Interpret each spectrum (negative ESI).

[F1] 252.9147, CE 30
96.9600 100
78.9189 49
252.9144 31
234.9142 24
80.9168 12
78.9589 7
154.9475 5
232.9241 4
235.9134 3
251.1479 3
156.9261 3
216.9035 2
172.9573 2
Reads as inorganic or metal-containing ion. Confidence 0.80. The spectrum may be mixed. Retention 0.1 min.

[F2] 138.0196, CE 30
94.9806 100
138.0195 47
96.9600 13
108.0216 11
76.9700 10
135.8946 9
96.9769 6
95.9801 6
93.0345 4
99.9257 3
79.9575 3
Composition C6H4NO3-; not identified further. Retention 0.1 min.

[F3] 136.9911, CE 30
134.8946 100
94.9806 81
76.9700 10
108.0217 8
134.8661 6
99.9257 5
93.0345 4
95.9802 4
Reads as inorganic or metal-containing ion. Confidence 0.80. The spectrum may be mixed. Retention 0.1 min.

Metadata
Mass spectrometer: Thermo Q Exactive Orbitrap
Run details: run type: blank
Study: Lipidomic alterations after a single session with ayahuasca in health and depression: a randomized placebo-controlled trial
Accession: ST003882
